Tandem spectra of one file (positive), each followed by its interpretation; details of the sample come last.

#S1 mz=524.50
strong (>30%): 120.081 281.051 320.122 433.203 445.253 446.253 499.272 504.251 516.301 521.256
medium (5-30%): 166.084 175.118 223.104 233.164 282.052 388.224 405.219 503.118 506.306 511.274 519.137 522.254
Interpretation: Likely siloxane background ion. A better scan would help confirm this. Retention time: 7.7 min.

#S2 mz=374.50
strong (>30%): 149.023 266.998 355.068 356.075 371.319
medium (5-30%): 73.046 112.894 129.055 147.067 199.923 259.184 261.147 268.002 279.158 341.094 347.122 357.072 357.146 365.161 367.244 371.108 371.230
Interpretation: Likely siloxane background ion. A better scan would help confirm this. Retention time: 7.7 min.

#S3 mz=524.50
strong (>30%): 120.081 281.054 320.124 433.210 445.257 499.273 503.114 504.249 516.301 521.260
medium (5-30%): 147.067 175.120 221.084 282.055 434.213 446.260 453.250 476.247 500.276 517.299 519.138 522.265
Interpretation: Likely siloxane background ion. A better scan would help confirm this. Retention time: 7.7 min.

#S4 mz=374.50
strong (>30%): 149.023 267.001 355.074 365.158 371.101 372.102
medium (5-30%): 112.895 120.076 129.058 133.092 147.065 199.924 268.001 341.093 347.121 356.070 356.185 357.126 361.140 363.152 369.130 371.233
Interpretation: Likely siloxane background ion. A better scan would help confirm this. Retention time: 7.7 min.

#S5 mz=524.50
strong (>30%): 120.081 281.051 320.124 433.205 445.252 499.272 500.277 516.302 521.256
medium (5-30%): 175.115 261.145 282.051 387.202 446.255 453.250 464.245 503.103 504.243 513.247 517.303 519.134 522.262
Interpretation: Likely siloxane background ion. A better scan would help confirm this. Retention time: 7.7 min.

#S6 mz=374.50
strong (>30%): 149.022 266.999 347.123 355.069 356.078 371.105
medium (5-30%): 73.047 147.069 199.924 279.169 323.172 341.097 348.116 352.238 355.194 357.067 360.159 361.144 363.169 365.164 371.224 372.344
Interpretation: Likely siloxane background ion. A better scan would help confirm this. Retention time: 7.8 min.

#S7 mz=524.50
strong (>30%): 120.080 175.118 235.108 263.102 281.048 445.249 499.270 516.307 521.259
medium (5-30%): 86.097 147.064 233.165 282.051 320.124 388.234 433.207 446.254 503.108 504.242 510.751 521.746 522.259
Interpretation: Likely siloxane background ion. A better scan would help confirm this. Retention time: 7.8 min.

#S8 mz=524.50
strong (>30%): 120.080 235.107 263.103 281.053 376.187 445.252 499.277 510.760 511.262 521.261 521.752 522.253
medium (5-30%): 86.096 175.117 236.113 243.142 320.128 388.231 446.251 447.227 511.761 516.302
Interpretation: Likely siloxane background ion. A better scan would help confirm this. Retention time: 7.8 min.

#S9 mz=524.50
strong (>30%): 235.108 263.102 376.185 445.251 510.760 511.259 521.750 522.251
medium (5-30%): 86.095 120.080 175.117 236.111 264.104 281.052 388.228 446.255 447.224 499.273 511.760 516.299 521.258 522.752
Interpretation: Likely siloxane background ion. A better scan would help confirm this. Retention time: 7.8 min.

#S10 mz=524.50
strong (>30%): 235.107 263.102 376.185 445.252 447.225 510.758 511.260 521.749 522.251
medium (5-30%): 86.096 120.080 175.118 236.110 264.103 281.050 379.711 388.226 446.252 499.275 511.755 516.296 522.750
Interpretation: Likely siloxane background ion. A better scan would help confirm this. Retention time: 7.8 min.

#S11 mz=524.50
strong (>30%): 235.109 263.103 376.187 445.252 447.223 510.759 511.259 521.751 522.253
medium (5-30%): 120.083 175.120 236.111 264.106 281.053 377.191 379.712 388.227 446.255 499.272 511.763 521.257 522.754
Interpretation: Likely siloxane background ion. A better scan would help confirm this. Retention time: 7.8 min.

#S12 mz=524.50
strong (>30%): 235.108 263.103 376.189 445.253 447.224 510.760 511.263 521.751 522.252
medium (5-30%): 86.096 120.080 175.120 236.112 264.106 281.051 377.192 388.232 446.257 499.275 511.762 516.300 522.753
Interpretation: Likely siloxane background ion. A better scan would help confirm this. Retention time: 7.8 min.

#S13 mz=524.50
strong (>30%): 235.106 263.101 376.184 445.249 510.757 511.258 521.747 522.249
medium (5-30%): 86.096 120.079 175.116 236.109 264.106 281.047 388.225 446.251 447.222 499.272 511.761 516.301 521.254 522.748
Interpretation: Likely siloxane background ion. A better scan would help confirm this. Retention time: 7.8 min.

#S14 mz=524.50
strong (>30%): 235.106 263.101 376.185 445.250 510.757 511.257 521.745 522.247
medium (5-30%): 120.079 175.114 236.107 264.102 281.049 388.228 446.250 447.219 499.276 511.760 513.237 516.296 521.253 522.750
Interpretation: Likely siloxane background ion. A better scan would help confirm this. Retention time: 7.8 min.

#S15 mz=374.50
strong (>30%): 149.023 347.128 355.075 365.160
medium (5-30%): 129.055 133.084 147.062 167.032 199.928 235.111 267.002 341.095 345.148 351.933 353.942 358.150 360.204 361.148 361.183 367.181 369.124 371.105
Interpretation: Likely siloxane background ion. A better scan would help confirm this. Retention time: 7.8 min.

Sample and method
Sample origin: Homo sapiens
Instrument: TripleTOF 5600+
Study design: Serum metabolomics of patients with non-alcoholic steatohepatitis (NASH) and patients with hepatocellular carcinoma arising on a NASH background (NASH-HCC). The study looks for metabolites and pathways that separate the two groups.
This injection: material: serum; clinical group: NASH without carcinoma; method: SWATH positive mode
Study: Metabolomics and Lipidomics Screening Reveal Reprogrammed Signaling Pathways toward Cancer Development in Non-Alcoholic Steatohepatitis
Tags: NASH, HCC, Cancer, Metabolomics
MassIVE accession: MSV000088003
